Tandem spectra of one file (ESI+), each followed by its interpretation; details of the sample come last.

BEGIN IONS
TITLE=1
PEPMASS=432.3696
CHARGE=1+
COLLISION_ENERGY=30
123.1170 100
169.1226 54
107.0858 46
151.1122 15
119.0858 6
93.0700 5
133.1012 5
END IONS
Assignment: Ion formula probably C24H50NO5+. The call may need more than this one scan. It comes off at 59 s.
Annotated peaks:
  169.1226 C10H17O2+
  151.1122 C10H15O+
  133.1012 C10H13+
  123.1170 C9H15+
  119.0858 C9H11+
  107.0858 C8H11+
  93.0700 C7H9+
Structure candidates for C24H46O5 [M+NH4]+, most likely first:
  2-[2-(2-hydroxyethoxy)ethoxy]ethyl (Z)-octadec-9-enoate, CCCCCCCCC=CCCCCCCCC(=O)OCCOCCOCCO: 30%
  other: 70%

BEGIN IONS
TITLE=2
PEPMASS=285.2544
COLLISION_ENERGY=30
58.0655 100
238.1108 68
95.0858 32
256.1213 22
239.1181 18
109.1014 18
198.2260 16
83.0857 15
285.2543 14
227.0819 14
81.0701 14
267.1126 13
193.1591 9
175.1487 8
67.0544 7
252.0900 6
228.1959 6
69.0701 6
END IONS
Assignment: Low-mass fragments fit 109.1014 C8H13+, 95.0858 C7H11+, 83.0857 C6H11+, 81.0701 C6H9+, 69.0701 C5H9+, 67.0544 C5H7+, 58.0655 C3H8N+. It comes off at 67 s.

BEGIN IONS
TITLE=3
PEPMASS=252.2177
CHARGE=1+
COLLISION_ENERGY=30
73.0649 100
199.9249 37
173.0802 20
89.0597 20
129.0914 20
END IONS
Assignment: C12H30NO4+; most likely C12H26O4 as [M+NH4]+. No structure assigned. This scan alone may not settle the call. It comes off at 67 s.
Annotated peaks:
  129.0914 C7H13O2+
  89.0597 C4H9O2+
  73.0649 C4H9O+
Structure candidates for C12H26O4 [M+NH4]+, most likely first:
  2-[2-(2-ethoxypropoxy)propoxy]-1-methoxypropane, CCOC(C)COC(C)COC(C)COC: 25%
  1-ethoxy-2-[2-(2-methoxypropoxy)propoxy]propane, CCOCC(C)OCC(C)OCC(C)OC: 18%
  other: 57%

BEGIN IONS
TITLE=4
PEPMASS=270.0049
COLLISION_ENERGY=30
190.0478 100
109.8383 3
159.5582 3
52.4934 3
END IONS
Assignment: C8H9NNaO6S+; most likely C8H9NO6S as [M+Na]+. No structure assigned. This ion alone may not settle the call. It comes off at 84 s.
Annotated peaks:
  190.0478 C8H9NNaO3+ (SO3 lost)

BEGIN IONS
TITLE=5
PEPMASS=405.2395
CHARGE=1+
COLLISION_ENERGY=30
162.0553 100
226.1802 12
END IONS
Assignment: Ion formula probably C22H33N2O5+. It comes off at 85 s.
Annotated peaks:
  226.1802 C13H24NO2+
  162.0553 C9H8NO2+

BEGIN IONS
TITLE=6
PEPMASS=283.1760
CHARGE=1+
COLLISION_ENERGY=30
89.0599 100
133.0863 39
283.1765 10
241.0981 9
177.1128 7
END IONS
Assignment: [M+H]+ of C12H26O7, probably Hexaethylene glycol, OCCOCCOCCOCCOCCOCCO. Likely class: Organooxygen compounds. It comes off at 105 s.
Annotated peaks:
  283.1765 precursor
  177.1128 C8H17O4+ from *CCOCCOCCOCCO
  133.0863 C6H13O3+ from *CCOCCOCCO
  89.0599 C4H9O2+ from *CCOCCO
Structure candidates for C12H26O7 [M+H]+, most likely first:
  Hexaethylene glycol, OCCOCCOCCOCCOCCOCCO: 83%
  other: 17%

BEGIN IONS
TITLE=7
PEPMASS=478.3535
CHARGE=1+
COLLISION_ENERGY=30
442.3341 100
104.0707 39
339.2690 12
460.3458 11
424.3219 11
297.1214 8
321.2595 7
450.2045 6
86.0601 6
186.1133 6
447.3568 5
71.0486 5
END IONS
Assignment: C28H48NO5+; most likely C28H47NO5 as [M+H]+. No structure assigned. It comes off at 119 s.

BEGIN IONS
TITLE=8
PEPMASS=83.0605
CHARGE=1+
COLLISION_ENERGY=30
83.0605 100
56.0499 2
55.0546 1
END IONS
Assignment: C4H7N2+; most likely C4H6N2 as [M+H]+. No structure assigned. It comes off at 167 s.
Annotated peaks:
  83.0605 precursor
  56.0499 C3H6N+ (HCN lost)
Structure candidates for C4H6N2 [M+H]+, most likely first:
  Fomepizole, Cc1cn[nH]c1: 35%
  4-methylimidazole, Cc1cnc[nH]1: 5%
  N-methylpyrazole, Cn1cccn1: 4%
  5-methyl-1H-pyrazole, Cc1ccn[nH]1: 3%
  1-Methylimidazole, Cn1ccnc1: 3%
  other: 50%

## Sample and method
Organism or sample type: Homo sapiens
Instrument: Thermo Q Exactive Plus Orbitrap
Sample: method: HILIC, positive mode; material: jejunum lumen supernatant; time: time point 17; factor: Time point 17
Data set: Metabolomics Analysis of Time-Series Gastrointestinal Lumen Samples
